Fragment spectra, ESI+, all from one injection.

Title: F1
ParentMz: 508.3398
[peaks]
moz 104.0864 | y 5
moz 104.1102 | y 30
moz 111.1184 | y 5 | label C8H15+
moz 124.9920 | y 5
moz 125.0025 | y 6
moz 132.1009 | y 21 | label C6H14NO2+
moz 135.1123 | y 6
moz 157.1029 | y 5 | label C12H13+
moz 159.1198 | y 6
moz 161.1329 | y 7 | label C12H17+
moz 175.1442 | y 5
moz 177.1276 | y 5 | label C12H17O+
moz 184.0747 | y 100
moz 185.0805 | y 9
moz 195.0079 | y 4
moz 211.1375 | y 10
moz 214.1440 | y 6 | label C11H20NO3+
moz 215.1858 | y 10
moz 227.1815 | y 6 | label C17H23+
moz 297.2300 | y 5
moz 297.2592 | y 5 | label C22H33+
moz 298.0184 | y 5
moz 321.2525 | y 8 | label C17H38O3P+ loss of C8H13NO4
moz 322.2692 | y 9
moz 339.2687 | y 10
moz 416.2812 | y 5 | label C18H43NO7P+ loss of C7H8
moz 470.3673 | y 6
moz 508.3374 | y 9 | label C25H51NO7P+ (precursor)
Likely formula C25H50NO7P ([M+H]+, ion C25H51NO7P+). Class: Glycerophospholipids. (p = 0.73). Retention time: 5.9 min.

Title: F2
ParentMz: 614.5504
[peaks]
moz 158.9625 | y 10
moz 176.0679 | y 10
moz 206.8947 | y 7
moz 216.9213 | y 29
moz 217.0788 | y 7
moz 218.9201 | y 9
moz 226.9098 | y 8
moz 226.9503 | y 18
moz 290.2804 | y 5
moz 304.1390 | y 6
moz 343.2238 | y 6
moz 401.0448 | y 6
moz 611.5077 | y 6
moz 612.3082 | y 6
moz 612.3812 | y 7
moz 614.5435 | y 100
Best ion formula, uncertain: C38H73NNaO3+. Another ion of the same compound would help confirm this. Retention time: 10.0 min.

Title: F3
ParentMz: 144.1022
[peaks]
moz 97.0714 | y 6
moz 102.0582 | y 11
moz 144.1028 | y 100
Best ion formula, uncertain: C7H14NO2+. Another ion of the same compound would help confirm this. Retention time: 0.3 min.

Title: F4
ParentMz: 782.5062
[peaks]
moz 134.9962 | y 4
moz 146.9804 | y 27
moz 148.0053 | y 34
moz 174.9612 | y 3
moz 184.0117 | y 3
moz 184.0733 | y 100
moz 200.9465 | y 4
moz 226.9535 | y 6
moz 320.8427 | y 4
moz 337.2453 | y 4
moz 360.3203 | y 3
moz 486.2624 | y 32 | label C24H41NO7P+
moz 487.2657 | y 3
moz 487.2978 | y 3
moz 504.2795 | y 9
moz 525.2685 | y 3
moz 526.2548 | y 16
moz 527.2628 | y 5
moz 597.4761 | y 5
moz 599.5067 | y 5
moz 600.5050 | y 4
moz 601.5194 | y 3
moz 661.4880 | y 5 | label C35H75KO6P+ loss of C6H3NO2
moz 723.4835 | y 5
Likely the lipid PE 36:2 (C41H78NO8P, [M+K]+). Another ion of the same compound would help confirm this. (p = 0.73). Retention time: 8.4 min.

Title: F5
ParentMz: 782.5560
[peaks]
moz 125.1347 | y 3
moz 146.9846 | y 26 | label C4H4O4P+
moz 148.0056 | y 18
moz 184.0372 | y 12
moz 184.0731 | y 100
moz 185.0755 | y 6
moz 200.9542 | y 10 | label C4H3NaO6P+
moz 226.9511 | y 9
moz 285.0207 | y 3
moz 310.9310 | y 9
moz 361.2487 | y 5
moz 441.2978 | y 6 | label C21H46O7P+
moz 486.2169 | y 8
moz 486.2658 | y 41
moz 487.2510 | y 4
moz 496.3525 | y 3
moz 504.2706 | y 9
moz 526.2534 | y 25
moz 527.2549 | y 7
moz 528.2620 | y 3
moz 577.4896 | y 6
moz 597.4782 | y 7
moz 598.4803 | y 3
moz 599.4616 | y 4
moz 599.5091 | y 3
moz 661.5220 | y 8 | label C37H74O7P+ loss of C5H8NNaO
moz 723.5075 | y 4
moz 780.5652 | y 4
Best ion formula, uncertain: C42H82NNaO8P+. This scan alone may not settle the call. (p = 0.65). Retention time: 8.5 min.

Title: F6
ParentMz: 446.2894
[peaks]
moz 107.0841 | y 14 | label C8H11+
moz 157.1006 | y 20 | label C12H13+
moz 158.0816 | y 23 | label C7H12NO3+
moz 159.1168 | y 23 | label C12H15+
moz 169.1049 | y 15
moz 171.1201 | y 15
moz 173.1330 | y 15 | label C13H17+
moz 183.1190 | y 16
moz 185.1299 | y 17
moz 187.1504 | y 14
moz 199.1474 | y 48 | label C15H19+
moz 209.1340 | y 52 | label C16H17+
moz 211.1492 | y 29 | label C16H19+
moz 213.1651 | y 46 | label C16H21+
moz 223.1462 | y 13 | label C17H19+
moz 225.1595 | y 18
moz 227.1439 | y 65 | label C16H19O+
moz 227.1805 | y 17 | label C17H23+
moz 229.1581 | y 14 | label C16H21O+
moz 241.1607 | y 17 | label C17H21O+
moz 241.1922 | y 17
moz 243.1744 | y 13 | label C17H23O+
moz 295.2424 | y 20 | label C22H31+ loss of C4H9NO5
moz 319.2415 | y 59 | label C24H31+ loss of C2H9NO5
moz 337.2522 | y 100 | label C24H33O+ loss of C2H7NO4
moz 338.2535 | y 15
moz 412.2837 | y 85
moz 413.2860 | y 15
Likely formula C26H43NO7 ([M+H-2H2O]+, ion C26H40NO5+). Class: Steroids and steroid derivatives. (p = 0.77). Retention time: 4.5 min.

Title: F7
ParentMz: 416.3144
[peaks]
moz 95.0869 | y 27 | label C7H11+
moz 107.0864 | y 48 | label C8H11+
moz 109.1007 | y 46 | label C8H13+
moz 119.0872 | y 43 | label C9H11+
moz 121.1010 | y 27 | label C9H13+
moz 133.1013 | y 42 | label C10H13+
moz 135.1164 | y 44 | label C10H15+
moz 145.1018 | y 51 | label C11H13+
moz 147.1174 | y 53 | label C11H15+
moz 149.1317 | y 31 | label C11H17+
moz 159.1165 | y 48 | label C12H15+
moz 161.1333 | y 71 | label C12H17+
moz 173.1324 | y 43 | label C13H17+
moz 175.1499 | y 49 | label C13H19+
moz 185.1334 | y 32 | label C14H17+
moz 187.1490 | y 58 | label C14H19+
moz 189.1644 | y 34 | label C14H21+
moz 199.1487 | y 32 | label C15H19+
moz 201.1642 | y 51 | label C15H21+
moz 213.1651 | y 65 | label C16H21+
moz 215.1799 | y 72 | label C16H23+
moz 227.1790 | y 58 | label C17H23+ loss of C9H19NO3
moz 229.1950 | y 48 | label C17H25+ loss of C9H17NO3
moz 241.1955 | y 32 | label C18H25+ loss of C8H17NO3
moz 255.2110 | y 43 | label C19H27+ loss of C7H15NO3
moz 323.2731 | y 100 | label C24H35+ loss of C2H7NO3
moz 341.2842 | y 62 | label C24H37O+ loss of C2H5NO2
moz 381.3156 | y 29
Likely Glycolithocholic acid, CC(CCC(=O)NCC(=O)O)C1CCC2C3CCC4CC(O)CCC4(C)C3CCC12C or a close isomer (C26H43NO4, [M+H-H2O]+). (p = 0.88). Retention time: 5.1 min.
Possible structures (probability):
- Glycolithocholic acid, CC(CCC(=O)NCC(=O)O)C1CCC2C3CCC4CC(O)CCC4(C)C3CCC12C as [M+H-H2O]+, p=0.15
- CC(CCC(=O)NCC(=O)O)C1CCC2C3CCC4CC=CCC4(C)C3CCC12C as [M+H]+ (in silico), p=0.03
- none of these, p=0.82

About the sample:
Source given for the study: animalia
Acquired on: maXis
Preparation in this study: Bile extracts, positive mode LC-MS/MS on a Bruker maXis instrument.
Method: positive mode LC-MS/MS, maXis
Material: bile
Project: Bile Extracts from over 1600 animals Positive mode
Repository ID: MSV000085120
